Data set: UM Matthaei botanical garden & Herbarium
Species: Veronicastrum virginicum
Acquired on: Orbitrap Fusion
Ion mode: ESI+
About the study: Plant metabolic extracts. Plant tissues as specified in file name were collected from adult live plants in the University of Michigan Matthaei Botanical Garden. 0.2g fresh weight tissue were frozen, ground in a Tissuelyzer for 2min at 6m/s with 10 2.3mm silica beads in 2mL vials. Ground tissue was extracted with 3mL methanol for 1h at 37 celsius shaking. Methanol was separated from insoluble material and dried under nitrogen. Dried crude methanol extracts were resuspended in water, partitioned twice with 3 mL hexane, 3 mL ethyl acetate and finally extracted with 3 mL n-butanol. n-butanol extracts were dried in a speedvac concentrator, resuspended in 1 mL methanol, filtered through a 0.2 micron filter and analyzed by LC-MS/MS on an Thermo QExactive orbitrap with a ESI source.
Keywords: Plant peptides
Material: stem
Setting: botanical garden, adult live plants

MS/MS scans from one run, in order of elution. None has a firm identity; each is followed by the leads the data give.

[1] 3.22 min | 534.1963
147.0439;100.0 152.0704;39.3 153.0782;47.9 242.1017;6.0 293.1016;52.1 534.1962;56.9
Ranked ion formulas (unconfirmed): C26H32NO11+ 0.84. Under C26H32NO11+: main product ions: 293.1016 C15H17O6+, 242.1017 C11H16NO5+, 152.0704 C8H10NO2+, 147.0439 C9H7O2+.

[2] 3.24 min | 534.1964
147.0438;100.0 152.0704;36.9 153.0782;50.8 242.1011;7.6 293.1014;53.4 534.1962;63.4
Ranked ion formulas (unconfirmed): C26H32NO11+ 0.81. Under C26H32NO11+: fragment formulas: 293.1014 C15H17O6+, 152.0704 C8H10NO2+, 147.0438 C9H7O2+.

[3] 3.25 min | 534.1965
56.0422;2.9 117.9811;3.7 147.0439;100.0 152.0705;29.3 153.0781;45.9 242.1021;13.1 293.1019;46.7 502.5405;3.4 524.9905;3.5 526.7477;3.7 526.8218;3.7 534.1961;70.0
Ranked ion formulas (unconfirmed): C26H32NO11+ 0.81. Under C26H32NO11+: peaks explained: 293.1019 C15H17O6+, 242.1021 C11H16NO5+, 152.0705 C8H10NO2+, 147.0439 C9H7O2+.

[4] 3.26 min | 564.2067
147.0438;3.9[C9H7O2+] 194.0806;2.6[C10H12NO3+] 224.0915;0.9 233.7991;0.7 240.0866;4.9[C11H14NO5+] 242.1019;33.7[C11H16NO5+] 272.1123;12.5[C12H18NO6+] 532.1790;4.3 564.2066;100.0[C27H34NO12+ precursor]
Best ion formula, uncertain: C27H34NO12+. A better scan would help confirm this. Confidence 0.73.

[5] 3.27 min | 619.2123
82.9412;1.8 102.0547;1.8 130.0498;71.2[C5H8NO3+] 147.0439;55.2[C9H7O2+] 180.0645;2.9 198.0758;34.6[C9H12NO4+] 293.1013;5.6[C15H17O6+] 327.1165;8.6[C26H15+] 334.7157;4.3 334.7541;4.5 490.1699;88.8[C24H28NO10+] 508.4354;1.9 602.1883;6.2[C29H32NO13+ (loss of NH3)] 619.2125;100.0[C29H35N2O13+ precursor]
Best ion formula, uncertain: C29H35N2O13+. Class: Carboxylic acids and derivatives. Confidence 0.81.

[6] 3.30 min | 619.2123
57.9915;2.7[CNO2+] 65.9351;2.7 77.0874;3.4 85.0285;3.6[C4H5O2+] 118.0048;3.7 130.0499;49.7[C5H8NO3+] 147.0438;62.9[C9H7O2+] 163.0384;5.4[C9H7O3+] 198.0759;38.9[C9H12NO4+] 293.1035;10.7[C15H17O6+] 327.1185;6.2 352.1005;3.5 490.1705;60.3[C24H28NO10+] 619.2126;100.0[C29H35N2O13+ precursor]
Best ion formula, uncertain: C29H35N2O13+. Class: Carboxylic acids and derivatives. Confidence 0.81.

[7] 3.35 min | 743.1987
156.0277;2.2 185.0413;22.2[C6H10NaO5+] 221.0409;13.4 273.9223;2.9 372.9660;2.5 383.0940;100.0[C15H20NaO10+] 568.8280;2.6
Best ion formula, uncertain: C30H40NaO20+. Confidence 0.90.

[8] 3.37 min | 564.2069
147.0435;5.7[C9H7O2+] 152.0706;26.9[C8H10NO2+] 153.0781;37.0[C8H11NO2+•] 177.0545;100.0[C10H9O3+] 197.1992;2.9 242.1019;9.0[C11H16NO5+] 260.1533;2.7 272.1134;8.2[C12H18NO6+] 302.8227;2.7 308.1542;2.8 323.1118;44.5[C16H19O7+] 334.7069;4.0 334.7425;7.8 564.2066;82.5[C27H34NO12+ precursor]
Best ion formula, uncertain: C27H34NO12+. Confidence 0.75.

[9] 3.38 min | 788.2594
73.0289;3.8 163.0391;20.9[C9H7O3+] 269.0796;11.1 279.0654;11.2[C17H11O4+] 297.0752;36.3[C17H13O5+] 315.0488;4.8[C16H11O7+] 315.0857;100.0[C17H15O6+] 325.0914;4.8[C15H17O8+] 334.7074;7.8 334.7438;9.0 392.2757;5.1 397.7439;4.7 404.7535;4.3 645.2986;4.9
C34H46NO20+; most likely C34H42O20 as [M+NH4]+. No structure assigned. Confidence 0.84.

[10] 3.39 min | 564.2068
147.0447;2.5 152.0704;23.4[C8H10NO2+] 153.0782;32.5[C8H11NO2+•] 177.0543;100.0[C10H9O3+] 230.8335;3.0 240.0855;2.6 242.1013;7.5[C11H16NO5+] 272.1129;9.0[C12H18NO6+] 323.1122;50.0[C16H19O7+] 564.2060;90.2[C27H34NO12+ precursor]
Best ion formula, uncertain: C27H34NO12+. Confidence 0.75.

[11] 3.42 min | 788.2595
113.0953;3.2 163.0382;17.2[C9H7O3+] 224.0908;3.7 269.0802;10.5[C16H13O4+] 279.0653;8.5[C17H11O4+] 297.0751;40.3[C17H13O5+] 306.9321;3.6 315.0857;100.0[C17H15O6+] 325.0924;3.8 423.5104;3.5 452.7377;3.8 477.1339;4.4 644.8141;3.4 663.1635;4.3
C34H46NO20+; most likely C34H42O20 as [M+NH4]+. No structure assigned. Confidence 0.84.

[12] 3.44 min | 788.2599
73.0292;3.4 123.0873;3.7 126.9918;3.1 163.0392;17.2[C9H7O3+] 172.0215;3.6 269.0800;7.3[C16H13O4+] 277.9135;4.0 279.0656;11.5[C17H11O4+] 288.9831;3.7 297.0753;40.3[C17H13O5+] 315.0858;100.0[C17H15O6+] 325.0912;6.6[C15H17O8+] 363.9877;3.7
C34H46NO20+; most likely C34H42O20 as [M+NH4]+. No structure assigned. Confidence 0.85.

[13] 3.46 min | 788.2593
106.0124;3.0 153.8432;2.9 160.9387;2.9 163.0381;13.9 269.0803;10.6[C16H13O4+] 279.0654;5.7[C17H11O4+] 297.0752;34.3[C17H13O5+] 315.0859;100.0[C17H15O6+] 325.0913;4.9[C15H17O8+] 358.8013;3.0 361.0868;3.1 392.6861;3.4 624.8586;3.8 708.3424;3.4
C34H46NO20+; most likely C34H42O20 as [M+NH4]+. No structure assigned. Confidence 0.85.

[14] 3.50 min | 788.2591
90.0872;2.1 162.1105;2.1 163.0390;10.9[C9H7O3+] 251.0708;2.8 269.0806;9.5[C16H13O4+] 279.0642;6.7[C17H11O4+] 287.0907;4.4[C16H15O5+] 297.0751;43.7[C17H13O5+] 315.0858;100.0[C17H15O6+] 493.2031;2.2
C34H46NO20+; most likely C34H42O20 as [M+NH4]+. No structure assigned. Confidence 0.85.

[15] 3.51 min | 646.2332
82.9238;2.0 111.0445;4.3[C6H7O2+] 121.0285;100.0[C7H5O2+] 249.0754;42.7[C13H13O5+] 267.0863;24.7[C13H15O6+] 334.7125;2.7 334.7461;2.6 462.6601;2.1
C28H40NO16+; most likely C28H36O16 as [M+NH4]+. No structure assigned. Confidence 0.86.
